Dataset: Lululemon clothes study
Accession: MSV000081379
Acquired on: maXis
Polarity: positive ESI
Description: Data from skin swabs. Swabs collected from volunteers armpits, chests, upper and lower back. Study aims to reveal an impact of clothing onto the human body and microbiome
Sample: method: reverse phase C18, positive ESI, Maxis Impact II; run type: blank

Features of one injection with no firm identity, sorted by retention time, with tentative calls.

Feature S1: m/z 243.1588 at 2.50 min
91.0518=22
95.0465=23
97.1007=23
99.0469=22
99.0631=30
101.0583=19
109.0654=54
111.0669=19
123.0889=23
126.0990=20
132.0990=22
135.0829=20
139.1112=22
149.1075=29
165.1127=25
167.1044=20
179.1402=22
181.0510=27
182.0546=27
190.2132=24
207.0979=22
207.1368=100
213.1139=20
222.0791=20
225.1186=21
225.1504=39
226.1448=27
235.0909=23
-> Tentative composition C13H23O4+. Some main peaks are unassigned, so the spectrum may be mixed.

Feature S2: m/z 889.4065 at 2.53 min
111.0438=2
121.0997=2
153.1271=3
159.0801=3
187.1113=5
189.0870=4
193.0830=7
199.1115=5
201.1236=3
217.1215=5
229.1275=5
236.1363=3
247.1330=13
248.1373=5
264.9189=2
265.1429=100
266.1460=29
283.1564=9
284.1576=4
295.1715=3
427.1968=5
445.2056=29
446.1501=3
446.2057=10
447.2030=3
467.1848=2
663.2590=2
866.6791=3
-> Tentative composition C42H65O20+. Confidence 0.68.
Fragment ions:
- 427.1968 = C21H31O9+
- 283.1564 = C15H23O5+
- 265.1429 = C15H21O4+
- 247.1330 = C15H19O3+
- 217.1215 = C14H17O2+
- 199.1115 = C14H15O+
- 187.1113 = C13H15O+

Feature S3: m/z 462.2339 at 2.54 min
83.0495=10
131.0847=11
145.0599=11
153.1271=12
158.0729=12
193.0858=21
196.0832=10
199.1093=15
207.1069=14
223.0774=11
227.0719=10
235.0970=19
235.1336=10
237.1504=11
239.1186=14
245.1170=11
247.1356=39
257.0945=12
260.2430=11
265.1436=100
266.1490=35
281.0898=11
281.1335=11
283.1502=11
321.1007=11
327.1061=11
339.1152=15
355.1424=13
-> Tentative composition C21H36NO10+. A better scan would help confirm this. Confidence 0.80.
Fragment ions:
- 281.0898 = C10H17O9+
- 265.1436 = C15H21O4+
- 245.1170 = C15H17O3+
- 237.1504 = C14H21O3+
- 235.1336 = C14H19O3+
- 235.0970 = C13H15O4+
- 227.0719 = C14H11O3+
- 223.0774 = C15H11O2+
- 196.0832 = C6H14NO6+
- 193.0858 = C11H13O3+
- 153.1271 = C10H17O+
- 131.0847 = C10H11+
- 83.0495 = C5H7O+

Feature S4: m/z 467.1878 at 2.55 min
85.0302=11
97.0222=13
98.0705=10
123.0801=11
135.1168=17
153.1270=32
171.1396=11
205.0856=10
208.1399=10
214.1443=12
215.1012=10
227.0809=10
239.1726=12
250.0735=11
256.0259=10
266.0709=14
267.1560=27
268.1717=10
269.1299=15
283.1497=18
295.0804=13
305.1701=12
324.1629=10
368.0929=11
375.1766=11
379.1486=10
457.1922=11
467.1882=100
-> Tentative composition C21H32NaO10+. This ion alone may not settle the call. Confidence 0.76.
Fragment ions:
- 467.1882 = precursor
- 305.1701 = C16H26NaO4+
- 283.1497 = C13H24NaO5+
- 267.1560 = C13H24NaO4+
- 171.1396 = C10H19O2+
- 153.1270 = C10H17O+
- 135.1168 = C10H15+
- 123.0801 = C8H11O+
- 85.0302 = C4H5O2+

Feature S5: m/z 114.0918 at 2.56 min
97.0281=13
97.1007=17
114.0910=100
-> Tentative composition C6H12NO+. A better scan would help confirm this.

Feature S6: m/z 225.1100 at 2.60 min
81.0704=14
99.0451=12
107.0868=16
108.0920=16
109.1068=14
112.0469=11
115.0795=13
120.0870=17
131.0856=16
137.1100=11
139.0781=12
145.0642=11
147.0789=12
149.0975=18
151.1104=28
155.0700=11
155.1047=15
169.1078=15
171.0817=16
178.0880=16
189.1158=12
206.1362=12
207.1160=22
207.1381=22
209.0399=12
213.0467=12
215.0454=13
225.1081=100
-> Losses from the precursor: C2H2O3 to 151.1104. Small ions: 81.0704 C6H9+.

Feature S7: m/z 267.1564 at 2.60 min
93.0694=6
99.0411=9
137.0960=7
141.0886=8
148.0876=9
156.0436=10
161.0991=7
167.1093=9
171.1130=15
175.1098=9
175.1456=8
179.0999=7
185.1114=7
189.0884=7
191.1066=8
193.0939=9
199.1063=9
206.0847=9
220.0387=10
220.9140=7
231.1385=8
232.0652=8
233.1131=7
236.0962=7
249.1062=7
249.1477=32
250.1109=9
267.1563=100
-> The ion is C15H23O4+. A better scan would help confirm this.

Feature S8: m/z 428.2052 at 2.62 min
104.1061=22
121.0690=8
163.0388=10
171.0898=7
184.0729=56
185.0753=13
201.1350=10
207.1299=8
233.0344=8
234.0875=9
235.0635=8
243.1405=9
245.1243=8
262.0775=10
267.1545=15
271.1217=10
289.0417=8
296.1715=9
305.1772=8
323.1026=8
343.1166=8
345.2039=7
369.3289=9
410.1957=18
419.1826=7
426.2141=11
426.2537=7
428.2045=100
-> Tentatively the lipid LPC 9:1;O2 (C17H34NO9P, [M+H]+). A better scan would help confirm this. Confidence 0.68.
Fragment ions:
- 428.2045 = precursor
- 410.1957 = C17H33NO8P+ (loss of H2O)
- 345.2039 = C14H34O7P+ (loss of C3HNO2)
- 343.1166 = C12H24O9P+ (loss of C5H11N)
- 243.1405 = C16H19O2+
- 234.0875 = C9H17NO4P+
- 233.0344 = C12H10O3P+
- 184.0729 = C5H15NO4P+
- 163.0388 = C9H7O3+
- 104.1061 = C5H14NO+

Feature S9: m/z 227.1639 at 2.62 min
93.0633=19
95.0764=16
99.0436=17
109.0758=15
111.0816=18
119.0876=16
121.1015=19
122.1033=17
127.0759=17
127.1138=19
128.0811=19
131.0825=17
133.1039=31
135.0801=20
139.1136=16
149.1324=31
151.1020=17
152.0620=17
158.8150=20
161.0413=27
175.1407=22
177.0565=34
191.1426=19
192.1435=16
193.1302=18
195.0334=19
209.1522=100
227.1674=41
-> Tentative composition C13H23O3+. Some main peaks are unassigned, so the spectrum may be mixed.

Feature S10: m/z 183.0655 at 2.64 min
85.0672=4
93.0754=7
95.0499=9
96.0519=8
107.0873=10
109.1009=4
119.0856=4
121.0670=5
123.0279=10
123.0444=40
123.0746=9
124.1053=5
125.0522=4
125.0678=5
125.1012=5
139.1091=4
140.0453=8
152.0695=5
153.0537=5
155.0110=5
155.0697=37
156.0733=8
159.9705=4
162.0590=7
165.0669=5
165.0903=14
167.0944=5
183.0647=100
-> The ion is C9H11O4+.

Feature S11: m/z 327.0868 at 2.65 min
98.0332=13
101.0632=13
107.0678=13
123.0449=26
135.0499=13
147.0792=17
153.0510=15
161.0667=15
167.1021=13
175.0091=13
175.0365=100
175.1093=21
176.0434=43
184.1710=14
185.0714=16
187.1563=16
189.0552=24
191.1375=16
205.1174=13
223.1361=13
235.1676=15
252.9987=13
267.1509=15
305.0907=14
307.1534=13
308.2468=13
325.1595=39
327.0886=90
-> Tentative composition C18H15O6+. A better scan would help confirm this. Some main peaks are unassigned, so the spectrum may be mixed.

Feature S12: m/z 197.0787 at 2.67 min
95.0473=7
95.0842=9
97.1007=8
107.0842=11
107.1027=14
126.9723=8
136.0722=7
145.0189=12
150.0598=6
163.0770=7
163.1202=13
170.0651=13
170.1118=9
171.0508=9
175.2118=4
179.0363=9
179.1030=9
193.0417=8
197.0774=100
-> Tentative composition C8H14NaO4+. A better scan would help confirm this.

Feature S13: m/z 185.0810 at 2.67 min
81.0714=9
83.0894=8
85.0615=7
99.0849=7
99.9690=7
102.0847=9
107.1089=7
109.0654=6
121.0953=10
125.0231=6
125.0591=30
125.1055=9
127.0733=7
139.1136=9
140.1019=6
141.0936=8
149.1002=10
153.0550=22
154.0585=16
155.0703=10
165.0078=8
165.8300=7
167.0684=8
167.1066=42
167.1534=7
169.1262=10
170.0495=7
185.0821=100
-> The ion is C9H13O4+.

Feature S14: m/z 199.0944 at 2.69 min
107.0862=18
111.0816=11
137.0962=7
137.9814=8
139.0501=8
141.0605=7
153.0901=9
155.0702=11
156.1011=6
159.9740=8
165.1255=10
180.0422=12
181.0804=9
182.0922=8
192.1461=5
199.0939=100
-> The ion is C8H16NaO4+. This ion alone may not settle the call.

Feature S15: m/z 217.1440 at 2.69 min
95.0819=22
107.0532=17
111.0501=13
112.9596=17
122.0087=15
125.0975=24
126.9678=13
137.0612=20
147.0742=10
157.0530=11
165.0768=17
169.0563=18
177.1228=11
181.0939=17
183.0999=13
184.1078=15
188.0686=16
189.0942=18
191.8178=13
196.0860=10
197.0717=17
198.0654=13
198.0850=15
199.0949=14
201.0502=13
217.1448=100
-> Tentative composition C11H21O4+. This ion alone may not settle the call. Some main peaks are unassigned, so the spectrum may be mixed.

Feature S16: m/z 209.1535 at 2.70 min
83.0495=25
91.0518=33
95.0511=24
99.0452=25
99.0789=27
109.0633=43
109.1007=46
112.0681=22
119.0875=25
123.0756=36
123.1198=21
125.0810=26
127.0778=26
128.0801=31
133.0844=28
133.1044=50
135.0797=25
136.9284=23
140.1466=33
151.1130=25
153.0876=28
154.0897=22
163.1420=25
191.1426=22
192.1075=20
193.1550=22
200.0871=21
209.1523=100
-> Tentative composition C13H21O2+. Some main peaks are unassigned, so the spectrum may be mixed.

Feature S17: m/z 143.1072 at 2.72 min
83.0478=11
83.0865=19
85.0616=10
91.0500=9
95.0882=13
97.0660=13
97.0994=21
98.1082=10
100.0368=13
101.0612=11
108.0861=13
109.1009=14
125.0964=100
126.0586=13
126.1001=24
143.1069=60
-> Likely formula C8H14O2 ([M+H]+, ion C8H15O2+). Confidence 0.84.
Fragment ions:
- 143.1069 = precursor
- 125.0964 = C8H13O+ (loss of H2O)
- 101.0612 = C5H9O2+ (loss of C3H6)
- 97.0994 = C7H13+ (loss of CH2O2)
- 97.0660 = C6H9O+ (loss of C2H6O)
- 83.0865 = C6H11+ (loss of C2H4O2)
- 83.0478 = C5H7O+ (loss of C3H8O)
Ranked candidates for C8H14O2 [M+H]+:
- ethyl 2-hexenoate, CCCC=CC(=O)OCC (0.30)
- CCCC1CCCC(=O)O1 (0.11)
- Vinyl hexanoate, C=COC(=O)CCCCC (0.05)
- gamma-Octanolactone, CCCCC1CCC(=O)O1 (0.03)
- none of these (0.51)

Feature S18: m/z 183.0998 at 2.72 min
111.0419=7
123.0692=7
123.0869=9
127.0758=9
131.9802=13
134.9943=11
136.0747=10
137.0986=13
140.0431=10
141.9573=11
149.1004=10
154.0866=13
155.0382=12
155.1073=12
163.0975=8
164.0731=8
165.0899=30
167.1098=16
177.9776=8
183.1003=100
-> Tentative composition C10H15O3+. A better scan would help confirm this.

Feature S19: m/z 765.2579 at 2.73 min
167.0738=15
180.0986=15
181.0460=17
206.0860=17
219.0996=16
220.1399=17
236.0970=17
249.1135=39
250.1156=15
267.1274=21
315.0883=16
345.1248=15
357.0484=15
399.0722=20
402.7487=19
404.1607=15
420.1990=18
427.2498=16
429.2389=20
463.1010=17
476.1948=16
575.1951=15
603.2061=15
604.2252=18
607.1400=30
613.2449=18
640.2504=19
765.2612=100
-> Tentatively Eleutheroside E, COc1cc(C2OCC3C(c4cc(OC)c(OC5OC(CO)C(O)C(O)C5O)c(OC)c4)OCC23)cc(OC)c1OC1OC(CO)C(O)C(O)C1O or a related isomer (C34H46O18, [M+Na]+). A better scan would help confirm this. Confidence 0.59.
Fragment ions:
- 765.2612 = precursor
- 603.2061 = C28H36NaO13+
- 463.1010 = C16H24NaO14+
- 315.0883 = C17H15O6+
- 249.1135 = C14H17O4+
- 181.0460 = C7H10NaO4+
Ranked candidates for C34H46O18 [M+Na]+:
- Eleutheroside E, COc1cc(C2OCC3C(c4cc(OC)c(OC5OC(CO)C(O)C(O)C5O)c(OC)c4)OCC23)cc(OC)c1OC1OC(CO)C(O)C(O)C1O (0.25)
- none of these (0.75)
